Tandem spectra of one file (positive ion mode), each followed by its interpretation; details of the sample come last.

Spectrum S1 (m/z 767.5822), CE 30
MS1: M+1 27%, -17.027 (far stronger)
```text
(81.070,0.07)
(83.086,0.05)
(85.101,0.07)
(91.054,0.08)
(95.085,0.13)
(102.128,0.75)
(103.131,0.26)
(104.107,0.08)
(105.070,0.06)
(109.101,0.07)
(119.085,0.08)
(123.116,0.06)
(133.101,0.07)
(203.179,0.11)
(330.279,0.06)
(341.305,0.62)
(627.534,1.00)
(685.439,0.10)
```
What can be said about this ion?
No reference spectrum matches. No confident formula. Small ions: 133.101 C10H13+, 123.116 C9H15+, 109.101 C8H13+, 105.070 C8H9+, 104.107 C5H14NO+, 102.128 C6H16N+, 95.085 C7H11+, 91.054 C7H7+, 85.101 C6H13+, 83.086 C6H11+, 81.070 C6H9+. Retention 850 s.

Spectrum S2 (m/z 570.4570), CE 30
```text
(89.060,1.00) <C4H9O2+>
(133.086,0.91) <C6H13O3+>
(177.111,0.38) <C8H17O4+>
(222.262,0.19)
(223.862,0.19)
```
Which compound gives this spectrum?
C29H64NO9+; most likely C29H60O9 as [M+NH4]+. No structure assigned. Confidence 0.71. Retention 851 s.

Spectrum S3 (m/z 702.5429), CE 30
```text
(85.101,0.27) <C6H13+>
(89.059,0.55)
(97.101,0.41) <C7H13+>
(100.923,0.23)
(106.856,0.26)
(125.132,0.25) <C9H17+>
(133.086,0.34)
(321.283,0.26)
(561.522,1.00) <C37H69O3+>
```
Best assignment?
Ion formula probably C39H77NO7P+. Class: Glycerophospholipids. Confidence 0.71. Retention 851 s.

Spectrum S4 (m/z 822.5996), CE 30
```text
(86.096,0.15) <C5H12N+>
(145.094,0.10)
(146.981,0.65) <C2H5NaO4P+>
(184.073,1.00)
(251.837,0.09)
(342.883,0.09)
(441.970,0.10)
(617.548,0.16)
(639.535,0.49) <C42H71O4+>
(763.522,0.29) <C42H77NaO8P+ (loss of C3H9N)>
(822.599,0.18) <C45H86NNaO8P+ (precursor)>
```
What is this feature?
Ion formula probably C45H86NNaO8P+. Another ion of the same compound would help confirm this. Confidence 0.86. Retention 851 s.

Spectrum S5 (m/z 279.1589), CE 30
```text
(53.972,0.08)
(56.032,0.09)
(136.104,0.08)
(147.192,0.09)
(149.023,1.00) <C8H5O3+>
```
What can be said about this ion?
C16H23O4+; most likely C16H22O4 as [M+H]+. No structure assigned. Class: Benzene and substituted derivatives. Confidence 0.77. Retention 852 s.
Ranked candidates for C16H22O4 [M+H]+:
- 0.26 Dibutyl phthalate, CCCCOC(=O)c1ccccc1C(=O)OCCCC
- 0.05 Octyl hydrogen phthalate, CCCCCCCCOC(=O)c1ccccc1C(=O)O
- 0.05 Diisobutyl phthalate, CC(C)COC(=O)c1ccccc1C(=O)OCC(C)C
- 0.64 not listed

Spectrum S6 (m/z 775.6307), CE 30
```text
(86.096,0.02)
(184.073,1.00) <C5H15NO4P+>
(185.076,0.05)
```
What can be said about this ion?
Probably SM 38:1;O3, C43H88N2O7P, as [M]+. Confidence 0.85. The spectrum may be mixed. Retention 852 s.

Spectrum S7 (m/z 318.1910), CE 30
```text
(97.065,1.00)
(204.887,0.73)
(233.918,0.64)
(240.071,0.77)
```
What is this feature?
Ion formula probably C15H28NO6+. A better scan would help confirm this. Some main peaks are unassigned, so the spectrum may be mixed. Retention 852 s.

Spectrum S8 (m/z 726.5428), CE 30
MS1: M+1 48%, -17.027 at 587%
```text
(82.073,0.15)
(83.085,0.29) <C6H11+>
(95.086,0.26) <C7H11+>
(97.101,0.36) <C7H13+>
(109.100,0.18) <C8H13+>
(111.117,0.24) <C8H15+>
(123.118,0.13)
(212.768,0.15)
(295.322,0.19)
(335.258,0.66) <C21H35O3+>
(336.261,1.00)
(337.265,0.46)
(393.299,0.16) <C24H41O4+>
(427.251,0.28)
(587.538,0.68) <C39H71O3+>
(627.967,0.12)
```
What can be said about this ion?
The ion is C41H77NO7P+. Class: Glycerophospholipids. Confidence 0.95. Retention 852 s.

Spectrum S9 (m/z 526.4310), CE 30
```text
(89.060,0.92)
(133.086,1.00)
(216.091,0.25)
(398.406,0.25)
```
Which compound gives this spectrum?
Ion formula probably C27H60NO8+. Confidence 0.68. Retention 852 s.

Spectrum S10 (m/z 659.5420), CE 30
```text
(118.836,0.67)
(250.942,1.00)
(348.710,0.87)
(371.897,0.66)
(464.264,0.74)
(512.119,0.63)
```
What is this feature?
Ion formula probably C41H72NO5+. The selected precursor is its M+1 isotope peak. Retention 853 s.

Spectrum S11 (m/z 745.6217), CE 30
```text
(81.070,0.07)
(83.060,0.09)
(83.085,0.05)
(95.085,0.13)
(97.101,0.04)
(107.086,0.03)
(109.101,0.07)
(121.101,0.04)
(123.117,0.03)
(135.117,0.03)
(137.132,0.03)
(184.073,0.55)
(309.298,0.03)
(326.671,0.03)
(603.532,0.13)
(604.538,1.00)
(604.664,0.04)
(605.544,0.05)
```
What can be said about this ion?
Ion formula probably C42H86N2O6P+. The spectrum may be mixed. Retention 854 s.

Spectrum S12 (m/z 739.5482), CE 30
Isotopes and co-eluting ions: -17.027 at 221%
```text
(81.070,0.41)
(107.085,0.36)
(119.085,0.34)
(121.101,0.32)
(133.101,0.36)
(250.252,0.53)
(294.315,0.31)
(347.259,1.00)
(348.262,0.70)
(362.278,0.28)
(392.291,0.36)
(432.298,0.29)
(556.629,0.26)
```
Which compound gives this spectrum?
Ion formula probably C42H77NO7P+. Class: Glycerophospholipids. The selected precursor is its M+1 isotope peak. Confidence 0.77. Retention 855 s.

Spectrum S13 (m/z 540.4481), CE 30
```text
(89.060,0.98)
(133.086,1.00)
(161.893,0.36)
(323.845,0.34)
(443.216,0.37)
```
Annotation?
[M+NH4]+ of C28H58O8; a weak lead is CCCCCCCCCCCCCCOCCOCCOCCOCCOCCOCCOCCO or something close to it. A better scan would help confirm this. Confidence 0.53. Retention 857 s.
Ranked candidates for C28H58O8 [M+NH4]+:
- 0.53 CCCCCCCCCCCCCCOCCOCCOCCOCCOCCOCCOCCO
- 0.47 not listed

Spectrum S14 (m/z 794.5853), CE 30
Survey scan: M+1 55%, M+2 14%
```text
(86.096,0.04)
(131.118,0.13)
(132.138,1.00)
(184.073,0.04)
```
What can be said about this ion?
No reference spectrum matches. No confident formula. Small ions: 132.138 C7H18NO+, 131.118 C6H15N2O+. Retention 858 s.

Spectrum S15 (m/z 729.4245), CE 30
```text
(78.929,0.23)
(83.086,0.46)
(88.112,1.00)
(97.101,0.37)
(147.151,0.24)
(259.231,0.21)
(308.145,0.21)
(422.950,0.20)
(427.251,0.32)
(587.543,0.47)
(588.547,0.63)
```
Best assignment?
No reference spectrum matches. No confident formula. Small ions: 97.101 C7H13+, 88.112 C5H14N+, 83.086 C6H11+. The spectrum may be mixed. Retention 858 s.

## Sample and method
Sample origin: Caenorhabditis elegans
Instrument: Thermo Orbitrap ID-X Tribrid
Genotype: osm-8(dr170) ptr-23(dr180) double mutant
Time: day 1 adult
Method: positive mode lipidomics, C18
Medium: NGM plates with OP50, 51 mM NaCl
Material: whole worms (day 1 adults)
Run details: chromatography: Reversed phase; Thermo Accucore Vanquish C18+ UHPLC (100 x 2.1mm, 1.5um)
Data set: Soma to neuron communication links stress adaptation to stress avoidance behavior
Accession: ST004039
